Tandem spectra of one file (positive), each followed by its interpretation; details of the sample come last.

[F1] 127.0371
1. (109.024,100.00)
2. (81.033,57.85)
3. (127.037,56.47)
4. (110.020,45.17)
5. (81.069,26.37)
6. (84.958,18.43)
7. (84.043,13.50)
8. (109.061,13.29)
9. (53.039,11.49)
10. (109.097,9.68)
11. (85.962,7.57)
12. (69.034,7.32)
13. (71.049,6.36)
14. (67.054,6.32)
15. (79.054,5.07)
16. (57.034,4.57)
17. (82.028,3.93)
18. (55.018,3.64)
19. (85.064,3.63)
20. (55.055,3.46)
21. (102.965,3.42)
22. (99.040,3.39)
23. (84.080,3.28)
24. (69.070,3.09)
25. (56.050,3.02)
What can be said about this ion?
Small ions: 81.033 C5H5O+, 79.054 C6H7+, 71.049 C4H7O+. Retention time: 6.2 min.

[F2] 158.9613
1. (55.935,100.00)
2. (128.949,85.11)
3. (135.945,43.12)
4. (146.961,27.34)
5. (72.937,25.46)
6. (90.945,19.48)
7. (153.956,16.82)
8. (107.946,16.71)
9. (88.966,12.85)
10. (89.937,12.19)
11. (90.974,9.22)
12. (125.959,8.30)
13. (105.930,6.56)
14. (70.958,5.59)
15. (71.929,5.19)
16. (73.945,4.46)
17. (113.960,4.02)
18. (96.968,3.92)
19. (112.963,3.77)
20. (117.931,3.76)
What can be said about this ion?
Likely inorganic or metal-containing ion. Retention time: 6.3 min.

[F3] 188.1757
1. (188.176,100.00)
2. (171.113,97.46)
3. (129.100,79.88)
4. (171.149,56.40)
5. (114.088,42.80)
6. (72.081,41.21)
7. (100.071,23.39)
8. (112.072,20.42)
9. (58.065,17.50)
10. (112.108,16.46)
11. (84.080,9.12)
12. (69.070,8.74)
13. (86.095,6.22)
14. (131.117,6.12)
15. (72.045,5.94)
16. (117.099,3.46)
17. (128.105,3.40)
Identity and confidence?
Tentatively N8-Acetylspermidine, CC(=O)NCCCCNCCCN (C9H21N3O, [M+H]+). Much of the strong signal is not assigned to this ion. Retention time: 6.3 min.

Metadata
Species: Caenorhabditis elegans
Instrument: Q Exactive HF
Genotype: cest-33 mutant
Material: spent medium (exo-metabolome)
Method: positive ion mode
Title: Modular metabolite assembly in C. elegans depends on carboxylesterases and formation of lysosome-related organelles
